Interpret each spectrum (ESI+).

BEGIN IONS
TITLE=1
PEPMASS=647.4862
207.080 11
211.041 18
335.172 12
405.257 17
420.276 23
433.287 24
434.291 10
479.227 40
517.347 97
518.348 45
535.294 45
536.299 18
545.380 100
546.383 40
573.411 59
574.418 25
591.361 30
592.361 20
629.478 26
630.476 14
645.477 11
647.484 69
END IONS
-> Formula candidates: C34H67N2O9+ (score 0.62, explains 40%). Top candidate: [M+H]+ of C34H66N2O9. Assuming C34H67N2O9+: fragment formulas: 573.411 C30H57N2O8+, 545.380 C28H53N2O8+, 517.347 C26H49N2O8+, 207.080 C15H11O+. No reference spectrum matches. It comes off at 6.8 min.

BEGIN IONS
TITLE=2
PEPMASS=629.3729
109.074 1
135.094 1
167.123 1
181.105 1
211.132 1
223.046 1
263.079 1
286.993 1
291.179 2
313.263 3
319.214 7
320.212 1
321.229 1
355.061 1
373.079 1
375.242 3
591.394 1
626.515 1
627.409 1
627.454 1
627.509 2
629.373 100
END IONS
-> Ion formula probably C38H55NaO4P+. This ion alone may not settle the call. It comes off at 7.3 min.

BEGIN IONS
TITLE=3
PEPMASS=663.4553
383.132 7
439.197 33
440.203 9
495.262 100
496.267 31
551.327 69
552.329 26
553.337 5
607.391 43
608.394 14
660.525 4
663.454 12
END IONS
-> Ion formula C42H64O4P+; adduct and structure open. A better scan would help confirm this. It comes off at 7.8 min.

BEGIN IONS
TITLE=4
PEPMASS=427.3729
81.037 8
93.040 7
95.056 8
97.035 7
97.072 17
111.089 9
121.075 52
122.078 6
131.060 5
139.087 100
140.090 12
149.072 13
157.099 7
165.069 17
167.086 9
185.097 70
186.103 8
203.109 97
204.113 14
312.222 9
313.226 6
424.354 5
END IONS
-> Small ions: 167.086 C13H11+, 131.060 C8H7N2+. No confident formula. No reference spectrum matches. It comes off at 6.8 min.

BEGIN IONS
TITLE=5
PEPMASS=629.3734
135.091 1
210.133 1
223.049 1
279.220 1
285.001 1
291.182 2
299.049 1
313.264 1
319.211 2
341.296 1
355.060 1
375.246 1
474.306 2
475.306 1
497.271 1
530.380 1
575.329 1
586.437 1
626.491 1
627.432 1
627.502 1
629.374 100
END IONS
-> Ion formula probably C38H55NaO4P+. This ion alone may not settle the call. It comes off at 7.4 min.

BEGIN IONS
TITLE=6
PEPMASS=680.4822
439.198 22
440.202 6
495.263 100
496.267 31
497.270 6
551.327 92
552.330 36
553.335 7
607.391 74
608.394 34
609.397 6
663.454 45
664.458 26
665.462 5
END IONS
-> Ion formula C42H67NO4P+; adduct and structure open. This ion alone may not settle the call. It comes off at 7.9 min.

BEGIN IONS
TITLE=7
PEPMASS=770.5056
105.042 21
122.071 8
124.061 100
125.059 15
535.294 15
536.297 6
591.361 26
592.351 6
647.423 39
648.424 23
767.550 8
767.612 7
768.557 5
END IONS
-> Small ions: 125.059 C7H9O2+, 122.071 C6H8N3+. No confident formula. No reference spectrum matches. It comes off at 7.8 min.

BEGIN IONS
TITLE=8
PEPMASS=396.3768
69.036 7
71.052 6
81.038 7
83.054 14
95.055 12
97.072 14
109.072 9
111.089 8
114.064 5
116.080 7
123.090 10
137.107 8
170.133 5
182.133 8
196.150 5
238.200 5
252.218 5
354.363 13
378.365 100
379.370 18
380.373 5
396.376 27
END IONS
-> Neutral losses: H2O to 378.365. Small ions: 137.107 C8H13N2+. No confident formula. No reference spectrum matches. It comes off at 6.2 min.

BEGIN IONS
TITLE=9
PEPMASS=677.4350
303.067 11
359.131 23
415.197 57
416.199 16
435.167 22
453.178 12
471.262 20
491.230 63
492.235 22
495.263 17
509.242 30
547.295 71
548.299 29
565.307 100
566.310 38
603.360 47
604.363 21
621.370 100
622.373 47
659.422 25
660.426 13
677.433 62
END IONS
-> Neutral losses: H2O to 659.422, C4H8 to 621.370. No confident formula. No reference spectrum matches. It comes off at 7.1 min.

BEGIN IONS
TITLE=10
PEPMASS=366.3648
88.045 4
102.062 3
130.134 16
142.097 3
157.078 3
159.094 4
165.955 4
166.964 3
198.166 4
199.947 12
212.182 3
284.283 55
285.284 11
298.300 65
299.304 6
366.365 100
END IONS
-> Small ions: 142.097 C6H12N3O+, 130.134 C6H16N3+. No confident formula. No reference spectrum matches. It comes off at 6.4 min.

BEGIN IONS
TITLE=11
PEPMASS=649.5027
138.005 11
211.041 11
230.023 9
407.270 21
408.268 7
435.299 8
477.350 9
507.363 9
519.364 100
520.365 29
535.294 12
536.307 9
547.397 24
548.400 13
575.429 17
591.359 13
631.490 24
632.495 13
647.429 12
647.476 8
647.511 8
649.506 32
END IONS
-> Neutral losses: H2O to 631.490. Formula candidates: C34H69N2O9+ (score 0.34, explains 47%). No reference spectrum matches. It comes off at 7.2 min.

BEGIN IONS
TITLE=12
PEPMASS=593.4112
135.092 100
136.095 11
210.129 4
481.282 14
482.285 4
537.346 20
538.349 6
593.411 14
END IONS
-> Neutral losses: C4H8 to 537.346. Small ions: 135.092 C8H11N2+. No confident formula. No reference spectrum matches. It comes off at 7.6 min.

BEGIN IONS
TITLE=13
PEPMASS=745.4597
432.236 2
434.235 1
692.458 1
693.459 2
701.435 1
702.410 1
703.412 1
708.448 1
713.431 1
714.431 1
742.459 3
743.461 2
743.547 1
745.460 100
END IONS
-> Neutral losses: CH4O to 713.431, C3H6 to 703.412. No confident formula. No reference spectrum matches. It comes off at 7.5 min.

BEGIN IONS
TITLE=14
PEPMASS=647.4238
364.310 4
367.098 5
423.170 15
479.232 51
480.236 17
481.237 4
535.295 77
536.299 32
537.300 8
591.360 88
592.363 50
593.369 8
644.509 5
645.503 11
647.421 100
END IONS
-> Neutral losses: C4H8 to 591.360. Formula candidates: C30H63O14+ (score 0.29, explains 41%). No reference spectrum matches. It comes off at 7.6 min.

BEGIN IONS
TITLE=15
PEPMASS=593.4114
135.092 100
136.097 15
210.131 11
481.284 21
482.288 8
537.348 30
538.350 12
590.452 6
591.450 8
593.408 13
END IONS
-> Neutral losses: C4H8 to 537.348. Small ions: 135.092 C8H11N2+. No confident formula. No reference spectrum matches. It comes off at 7.5 min.

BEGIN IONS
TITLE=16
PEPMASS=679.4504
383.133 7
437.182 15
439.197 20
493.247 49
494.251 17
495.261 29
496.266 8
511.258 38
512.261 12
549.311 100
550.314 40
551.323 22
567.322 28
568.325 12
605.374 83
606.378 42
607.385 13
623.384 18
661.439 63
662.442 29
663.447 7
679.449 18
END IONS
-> Neutral losses: H2O to 661.439. Formula candidates: C44H59N2O4+ (score 0.09, explains 52%). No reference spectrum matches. It comes off at 6.9 min.

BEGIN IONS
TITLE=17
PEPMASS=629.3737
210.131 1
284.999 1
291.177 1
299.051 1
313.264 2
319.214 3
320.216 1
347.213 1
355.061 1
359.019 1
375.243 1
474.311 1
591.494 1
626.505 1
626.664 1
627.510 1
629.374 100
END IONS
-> Ion formula probably C38H55NaO4P+. This ion alone may not settle the call. It comes off at 7.3 min.

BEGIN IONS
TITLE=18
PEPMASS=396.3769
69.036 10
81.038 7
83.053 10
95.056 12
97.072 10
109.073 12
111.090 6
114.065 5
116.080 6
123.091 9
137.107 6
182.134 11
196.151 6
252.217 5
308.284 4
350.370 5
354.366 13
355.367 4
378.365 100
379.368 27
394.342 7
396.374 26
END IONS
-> Neutral losses: H2O to 378.365, C2H2O to 354.366. Small ions: 137.107 C8H13N2+. No confident formula. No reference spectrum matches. It comes off at 6.2 min.

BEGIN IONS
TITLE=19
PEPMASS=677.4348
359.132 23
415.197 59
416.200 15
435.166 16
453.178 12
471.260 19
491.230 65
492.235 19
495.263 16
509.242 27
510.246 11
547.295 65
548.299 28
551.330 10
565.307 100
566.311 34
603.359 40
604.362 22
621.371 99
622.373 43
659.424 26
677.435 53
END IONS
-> Neutral losses: H2O to 659.424, C4H8 to 621.371. No confident formula. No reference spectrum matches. It comes off at 7.1 min.

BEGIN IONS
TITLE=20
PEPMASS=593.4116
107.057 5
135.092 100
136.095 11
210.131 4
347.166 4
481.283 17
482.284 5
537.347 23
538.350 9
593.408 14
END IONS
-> Neutral losses: C4H8 to 537.347. Small ions: 135.092 C8H11N2+. No confident formula. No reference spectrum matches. It comes off at 7.5 min.

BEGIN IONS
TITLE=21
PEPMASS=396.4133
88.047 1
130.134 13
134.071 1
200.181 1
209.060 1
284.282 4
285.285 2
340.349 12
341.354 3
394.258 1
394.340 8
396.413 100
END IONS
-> Neutral losses: C4H8 to 340.349. Small ions: 134.071 C7H8N3+, 130.134 C6H16N3+. No confident formula. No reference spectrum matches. It comes off at 7.5 min.

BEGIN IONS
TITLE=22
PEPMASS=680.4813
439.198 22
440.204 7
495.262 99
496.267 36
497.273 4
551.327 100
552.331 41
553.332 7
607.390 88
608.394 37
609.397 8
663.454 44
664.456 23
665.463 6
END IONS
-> Likely Tris(2,4-di-tert-butylphenyl)phosphate, CC(C)(C)c1ccc(OP(=O)(Oc2ccc(C(C)(C)C)cc2C(C)(C)C)Oc2ccc(C(C)(C)C)cc2C(C)(C)C)c(C(C)(C)C)c1 (C42H63O4P, [M+NH4]+). It comes off at 8.0 min.

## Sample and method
Species: Moorena bouillonii
MS platform: impact HD
Setting: Paracel Islands
Latitude and longitude as deposited: 16.85 N, 112.35 E
Material: cyanobacterial biomass
Shrimp association: shrimp
Extract: dichloromethane-methanol (2:1)
Data set: Moorena bouillonii extracts
Tags: Cyanobacterium, Moorena bouillonii
Repository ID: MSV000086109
